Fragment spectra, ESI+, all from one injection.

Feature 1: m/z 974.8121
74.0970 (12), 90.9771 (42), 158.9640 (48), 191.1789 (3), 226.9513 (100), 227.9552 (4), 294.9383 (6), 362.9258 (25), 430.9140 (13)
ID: Likely salt cluster ion: C14H10O24F6Na13+. Confidence 0.88. Observed at 13.5 min.

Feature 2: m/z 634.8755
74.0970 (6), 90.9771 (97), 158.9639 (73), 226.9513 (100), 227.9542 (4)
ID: Reads as inorganic or metal-containing ion. Confidence 0.80. Observed at 13.5 min.

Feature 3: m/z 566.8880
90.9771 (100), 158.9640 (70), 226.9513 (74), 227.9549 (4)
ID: Reads as inorganic or metal-containing ion. Confidence 0.80. Observed at 13.6 min.

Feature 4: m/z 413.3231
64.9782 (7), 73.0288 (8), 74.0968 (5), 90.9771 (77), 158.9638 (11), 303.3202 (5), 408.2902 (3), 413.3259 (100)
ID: Small ions: 74.0968 C4H12N+, 73.0288 C3H5O2+. No formula scored well. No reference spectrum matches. Observed at 13.6 min.

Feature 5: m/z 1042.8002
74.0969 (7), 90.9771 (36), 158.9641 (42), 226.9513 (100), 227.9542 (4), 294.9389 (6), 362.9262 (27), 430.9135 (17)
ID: Likely salt cluster ion: C15H11O26F6Na14+. Confidence 0.90. Observed at 13.5 min.

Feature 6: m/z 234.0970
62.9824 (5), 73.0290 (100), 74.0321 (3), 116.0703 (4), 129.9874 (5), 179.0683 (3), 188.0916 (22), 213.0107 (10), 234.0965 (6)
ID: Mass differences fit CH2O2 to 188.0916. Formula candidates: C9H16NO6+ (score 0.93, explains 49%). Top candidate: [M+H]+ of C9H15NO6. Assuming C9H16NO6+: assigned ions: 188.0916 C8H14NO4+, 73.0290 C3H5O2+. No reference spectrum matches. Observed at 13.5 min.

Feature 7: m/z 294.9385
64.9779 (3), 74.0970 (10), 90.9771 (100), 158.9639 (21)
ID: Reads as inorganic or metal-containing ion. Confidence 0.80. Observed at 13.5 min.

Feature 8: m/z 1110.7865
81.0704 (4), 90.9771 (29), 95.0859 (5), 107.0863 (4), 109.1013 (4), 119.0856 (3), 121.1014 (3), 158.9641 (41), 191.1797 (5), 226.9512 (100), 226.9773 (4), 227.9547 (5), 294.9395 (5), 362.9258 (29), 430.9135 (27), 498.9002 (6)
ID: Likely salt cluster ion: C16H12O28F6Na15+. Confidence 0.89. Observed at 13.5 min.

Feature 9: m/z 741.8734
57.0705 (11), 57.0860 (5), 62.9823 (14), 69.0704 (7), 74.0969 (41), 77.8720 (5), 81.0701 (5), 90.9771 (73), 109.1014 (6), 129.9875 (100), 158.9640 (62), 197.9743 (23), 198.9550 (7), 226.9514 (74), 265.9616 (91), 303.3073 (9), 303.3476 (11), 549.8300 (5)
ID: Small ions: 109.1014 C8H13+, 81.0701 C6H9+, 74.0969 C4H12N+, 69.0704 C5H9+. No formula scored well. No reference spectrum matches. Observed at 13.5 min.

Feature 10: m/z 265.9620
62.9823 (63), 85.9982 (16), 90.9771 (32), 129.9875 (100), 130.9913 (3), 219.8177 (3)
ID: Reads as inorganic or metal-containing ion. Confidence 0.80. Observed at 13.5 min.

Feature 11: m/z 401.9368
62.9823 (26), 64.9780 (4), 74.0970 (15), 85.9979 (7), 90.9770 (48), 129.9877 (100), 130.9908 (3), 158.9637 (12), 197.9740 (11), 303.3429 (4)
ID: Reads as inorganic or metal-containing ion. Confidence 0.80. Observed at 13.5 min.

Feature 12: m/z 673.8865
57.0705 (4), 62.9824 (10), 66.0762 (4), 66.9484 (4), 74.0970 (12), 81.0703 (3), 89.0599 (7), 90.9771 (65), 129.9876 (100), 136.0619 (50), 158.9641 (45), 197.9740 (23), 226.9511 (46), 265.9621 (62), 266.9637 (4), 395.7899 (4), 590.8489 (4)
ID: Reads as inorganic or metal-containing ion. Confidence 0.80. Observed at 13.5 min.

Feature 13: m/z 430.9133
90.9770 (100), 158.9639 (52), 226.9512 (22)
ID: Likely salt cluster ion: C6H6O12Na7+. Confidence 0.84. Observed at 13.5 min.

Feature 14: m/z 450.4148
57.0706 (16, C4H9+), 69.0702 (6, C5H9+), 71.0858 (5, C5H11+), 74.0970 (100), 81.0707 (10, C6H9+), 83.0864 (4, C6H11+), 85.1013 (4), 89.0602 (32), 93.0701 (3), 95.0856 (7, C7H11+), 109.1009 (7, C8H13+), 119.0855 (7, C9H11+), 121.1015 (3), 131.0854 (4), 133.0863 (13), 135.1168 (3), 217.1742 (14), 217.1995 (4), 239.1481 (5), 303.3221 (4)
ID: Best ion formula, uncertain: C25H56NO5+. Confidence 0.66. Observed at 13.5 min.

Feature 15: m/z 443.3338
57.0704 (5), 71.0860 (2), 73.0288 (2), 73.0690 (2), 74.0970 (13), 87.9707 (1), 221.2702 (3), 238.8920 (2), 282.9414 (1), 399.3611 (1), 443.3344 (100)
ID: The ion is C23H48NaO6+. Another ion of the same compound would help confirm this. Observed at 13.5 min.

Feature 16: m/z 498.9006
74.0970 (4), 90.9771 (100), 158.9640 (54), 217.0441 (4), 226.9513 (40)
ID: Likely salt cluster ion: C7H3O10F6Na6+. Confidence 0.96. Observed at 13.5 min.

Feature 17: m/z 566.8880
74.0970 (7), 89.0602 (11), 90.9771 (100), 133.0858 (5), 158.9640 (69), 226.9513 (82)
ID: Reads as inorganic or metal-containing ion. Confidence 0.80. Observed at 13.5 min.

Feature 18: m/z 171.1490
55.0549 (7, C4H7+ (loss of C5H12N2O)), 57.0340 (5, C3H5O+ (loss of C6H14N2)), 57.0703 (7, C4H9+ (loss of C5H10N2O)), 62.9821 (5), 72.0450 (85, C3H6NO+ (loss of C6H13N)), 73.0288 (8), 83.0859 (24, C6H11+ (loss of C3H8N2O)), 89.0715 (100, C3H9N2O+ (loss of C6H10)), 102.0918 (9, C5H12NO+ (loss of C4H7N)), 118.0654 (28), 132.0809 (80), 144.0809 (7), 145.0882 (16), 146.0961 (10), 158.0962 (9), 159.1042 (24), 163.9548 (5), 171.1491 (79, precursor)
ID: C9H19N2O+; most likely C9H18N2O as [M+H]+. No structure assigned. Confidence 0.81. Observed at 13.5 min.
Ranked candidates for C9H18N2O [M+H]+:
- 3-Cyclohexyl-1,1-dimethylurea, CN(C)C(=O)NC1CCCCC1, p=16%
- not listed, p=84%

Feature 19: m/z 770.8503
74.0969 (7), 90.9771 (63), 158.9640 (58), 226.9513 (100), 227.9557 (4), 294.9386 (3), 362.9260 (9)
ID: Likely salt cluster ion: C11H11O22Na12+. A better scan would help confirm this. Confidence 0.87. Observed at 13.5 min.

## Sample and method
Source given for the study: environmental samples
MS platform: Q Exactive HF
Study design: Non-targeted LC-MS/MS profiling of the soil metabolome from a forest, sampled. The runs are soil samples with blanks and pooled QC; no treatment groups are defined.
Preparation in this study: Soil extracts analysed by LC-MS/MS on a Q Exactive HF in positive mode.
Sample metadata: method: positive mode LC-MS/MS, Q Exactive HF; material: forest soil; setting: forest
Data set: Tuebingen Forest Soil Meta-Metabolome
